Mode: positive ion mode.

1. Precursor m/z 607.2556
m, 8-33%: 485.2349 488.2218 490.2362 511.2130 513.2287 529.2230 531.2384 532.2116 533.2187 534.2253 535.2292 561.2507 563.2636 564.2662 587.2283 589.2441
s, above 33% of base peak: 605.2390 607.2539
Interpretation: Likely formula C35H34N4O6 ([M+H]+, ion C35H35N4O6+). Confidence 0.98. Retention time: 7.8 min.
Fragment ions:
- 488.2218 C33H30NO3+
- 529.2230 C33H29N4O3+
- 531.2384 C33H31N4O3+
- 532.2116 C34H30NO5+
- 533.2187 C32H29N4O4+
- 534.2253 C34H32NO5+
- 561.2507 C34H33N4O4+
- 563.2636 C34H35N4O4+
- 589.2441 C35H33N4O5+
- 607.2539 precursor
Possible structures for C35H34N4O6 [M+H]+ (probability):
- 0.29 C=Cc1c(C)c2cc3nc(cc4[nH]c(cc5nc(cc1[nH]2)C(C)=C5CCC(=O)O)c(C)c4C=CC(=O)O)C(CCC(=O)O)=C3C
- 0.05 C=CC1=C(C)C2=NC1=CC1=NC(=CC3=NC(=C(CC(=O)OC)C4=NC(=C2)C(C)=C4CCC(=O)O)C(C(=O)O)=C3C)C(CC)=C1C (in silico)
- 0.66 other

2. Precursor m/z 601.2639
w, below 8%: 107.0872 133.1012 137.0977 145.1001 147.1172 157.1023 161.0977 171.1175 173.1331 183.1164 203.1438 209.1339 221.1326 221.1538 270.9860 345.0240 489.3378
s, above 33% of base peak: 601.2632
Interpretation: Tentative composition C30H42NaO11+. Confidence 0.56. Retention time: 7.2 min.
Fragment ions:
- 133.1012 C10H13+
- 145.1001 C11H13+
- 147.1172 C11H15+
- 171.1175 C13H15+
- 173.1331 C13H17+
- 183.1164 C14H15+
- 203.1438 C14H19O+
- 221.1326 C17H17+
- 221.1538 C14H21O2+
- 601.2632 precursor
Possible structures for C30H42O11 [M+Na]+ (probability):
- 0.23 CC(=O)OC1C2=C(C)CCC(C(OC(C)=O)C3C4(CO4)C(OC(C)=O)CC(OC(C)=O)C3(C)C1OC(C)=O)C2(C)C
- 0.06 CC(=O)OC1C2=C(C)CCC(C(OC(C)=O)C3C4(OC(C)=O)COC4CC(OC(C)=O)C3(C)C1OC(C)=O)C2(C)C
- 0.04 C=C1C(OC(C)=O)CC(OC(C)=O)C(C)(C)C=CC(C)C(=O)C2(OC(C)=O)CC(C)C(OC(C)=O)C2C1OC(C)=O
- 0.67 other

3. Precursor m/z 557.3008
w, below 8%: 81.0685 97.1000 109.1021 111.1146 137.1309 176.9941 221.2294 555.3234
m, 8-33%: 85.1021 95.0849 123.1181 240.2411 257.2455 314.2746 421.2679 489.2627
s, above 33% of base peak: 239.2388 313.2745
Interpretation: A weak lead: SQMG 16:0, C25H48O11S, [M+H]+. This ion alone may not settle the call. Confidence 0.69. Retention time: 7.2 min.
Fragment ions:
- 85.1021 C6H13+
- 95.0849 C7H11+
- 313.2745 C19H37O3+

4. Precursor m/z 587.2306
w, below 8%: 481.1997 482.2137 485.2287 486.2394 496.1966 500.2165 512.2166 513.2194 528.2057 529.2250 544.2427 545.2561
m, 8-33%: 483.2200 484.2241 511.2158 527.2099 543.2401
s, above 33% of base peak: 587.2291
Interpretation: Mass differences fit CO2 to 543.2401, C2H4O2 to 527.2099. Retention time: 7.6 min.

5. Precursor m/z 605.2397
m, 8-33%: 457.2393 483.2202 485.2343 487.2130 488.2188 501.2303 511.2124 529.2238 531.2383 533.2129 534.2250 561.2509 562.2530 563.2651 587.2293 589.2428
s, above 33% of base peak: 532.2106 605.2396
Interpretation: Likely formula C35H32N4O6 ([M+H]+, ion C35H33N4O6+). Confidence 0.75. Retention time: 7.8 min.
Fragment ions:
- 483.2202 C32H27N4O+
- 501.2303 C32H29N4O2+
- 529.2238 C33H29N4O3+
- 531.2383 C33H31N4O3+
- 532.2106 C34H30NO5+
- 534.2250 C34H32NO5+
- 561.2509 C34H33N4O4+
- 587.2293 C35H31N4O5+
- 605.2396 precursor
Possible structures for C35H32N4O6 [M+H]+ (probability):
- 0.16 C=Cc1c(C)c2cc3nc(c4c5[nH]c(cc6nc(cc1[nH]2)C(C)=C6CC)c(C)c5C(=O)C4(O)C(=O)OC)C(C=CC(=O)O)=C3C
- 0.08 C=CC1=C(C)C2=CC3=NC(=CC4=NC(=CC5=NC(=CC1=N2)C(C)=C5CCC(=O)O)C(CCC(=O)O)=C4C)C(C)=C3C=CC(=O)O (in silico)
- 0.76 other

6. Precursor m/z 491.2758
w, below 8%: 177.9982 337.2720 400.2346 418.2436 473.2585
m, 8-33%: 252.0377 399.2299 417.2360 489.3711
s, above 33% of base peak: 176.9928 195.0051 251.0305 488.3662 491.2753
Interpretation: Composition C22H45NaO8P+; not identified further. Confidence 0.98. Retention time: 7.7 min.
Fragment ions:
- 176.9928 C3H7NaO5P+
- 399.2299 C21H36O5P+
- 417.2360 C19H39NaO6P+
- 491.2753 precursor

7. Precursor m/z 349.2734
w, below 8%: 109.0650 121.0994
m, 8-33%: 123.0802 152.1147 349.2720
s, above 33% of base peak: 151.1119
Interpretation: Likely formula C22H36O3 ([M+H]+, ion C22H37O3+). This scan alone may not settle the call. Confidence 0.72. Retention time: 7.3 min.
Fragment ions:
- 109.0650 C7H9O+
- 123.0802 C8H11O+
- 151.1119 C10H15O+
- 349.2720 precursor
Possible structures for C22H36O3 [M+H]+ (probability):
- 0.30 CCCC=Cc1oc(CCCCCCCCCCC(=O)O)c(C)c1C
- 0.70 other

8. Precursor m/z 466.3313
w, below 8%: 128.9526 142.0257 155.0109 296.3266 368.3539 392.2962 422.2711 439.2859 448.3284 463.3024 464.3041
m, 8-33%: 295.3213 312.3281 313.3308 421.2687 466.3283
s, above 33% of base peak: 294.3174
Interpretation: Tentative composition C23H49NO6P+. This scan alone may not settle the call. Retention time: 7.2 min.

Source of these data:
Organism or sample type: Kyphosus hawaiiensis
Instrument: maXis
Study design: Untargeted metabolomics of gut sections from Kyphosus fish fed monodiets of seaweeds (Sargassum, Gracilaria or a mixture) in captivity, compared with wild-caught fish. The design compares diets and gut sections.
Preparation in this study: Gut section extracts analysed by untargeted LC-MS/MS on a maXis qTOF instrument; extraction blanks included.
Setting: farmed
Treatment: Sargassum diet
Material: gut (foregut or midgut)
Title: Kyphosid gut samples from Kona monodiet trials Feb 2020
